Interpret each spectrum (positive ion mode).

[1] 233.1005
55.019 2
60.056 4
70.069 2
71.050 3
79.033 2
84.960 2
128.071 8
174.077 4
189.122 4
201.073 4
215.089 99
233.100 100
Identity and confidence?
Losses from the precursor: H2O to 215.089. Fragments with one fitting formula: 128.071 C6H10NO2+. Retention time: 29 s.

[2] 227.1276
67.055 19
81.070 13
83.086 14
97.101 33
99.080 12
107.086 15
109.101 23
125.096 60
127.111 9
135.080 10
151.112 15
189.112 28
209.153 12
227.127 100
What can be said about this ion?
C12H19O4+; most likely C12H18O4 as [M+H]+. No structure assigned. Retention time: 260 s.
Fragment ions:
- 67.055 C5H7+ (loss of C7H12O4)
- 81.070 C6H9+ (loss of C6H10O4)
- 83.086 C6H11+ (loss of C6H8O4)
- 97.101 C7H13+ (loss of C5H6O4)
- 99.080 C6H11O+ (loss of C6H8O3)
- 107.086 C8H11+ (loss of C4H8O4)
- 109.101 C8H13+ (loss of C4H6O4)
- 125.096 C8H13O+ (loss of C4H6O3)
- 127.111 C8H15O+ (loss of C4H4O3)
- 135.080 C9H11O+ (loss of C3H8O3)
- 151.112 C10H15O+ (loss of C2H4O3)
- 189.112 C9H17O4+ (loss of C3H2)
- 227.127 precursor

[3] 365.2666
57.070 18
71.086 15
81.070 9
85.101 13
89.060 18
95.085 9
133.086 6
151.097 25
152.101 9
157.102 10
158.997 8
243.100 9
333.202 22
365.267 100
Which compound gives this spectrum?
Fragments with one fitting formula: 157.102 C12H13+, 151.097 C6H15O4+, 133.086 C6H13O3+, 95.085 C7H11+, 89.060 C4H9O2+, 85.101 C6H13+, 81.070 C6H9+, 71.086 C5H11+, 57.070 C4H9+. Commonly read as 133.086 (polyethylene glycol unit), 89.060 (polyethylene glycol unit), though other structures fit. Retention time: 373 s.

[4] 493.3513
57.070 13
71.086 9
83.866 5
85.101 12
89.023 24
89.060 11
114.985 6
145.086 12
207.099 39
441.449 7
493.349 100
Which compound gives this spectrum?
Fragments with one fitting formula: 145.086 C7H13O3+, 89.060 C4H9O2+, 89.023 C3H5O3+, 85.101 C6H13+, 71.086 C5H11+, 57.070 C4H9+. Commonly read as 89.060 (polyethylene glycol unit), though other structures fit. Retention time: 386 s.

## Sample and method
Species: Homo sapiens
Mass spectrometer: Q Exactive
Study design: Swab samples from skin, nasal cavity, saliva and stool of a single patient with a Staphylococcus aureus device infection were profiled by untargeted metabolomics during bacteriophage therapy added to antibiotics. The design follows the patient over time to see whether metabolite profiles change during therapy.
Material: nasal cavity swab
Method: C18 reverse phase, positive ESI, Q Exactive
Time: day 20
Extract: ethanol-water (1:1)
Treatment: bacteriophage therapy with antibiotics
Clinical group: Staphylococcus aureus device infection
Project: Bacteriophage
Keywords: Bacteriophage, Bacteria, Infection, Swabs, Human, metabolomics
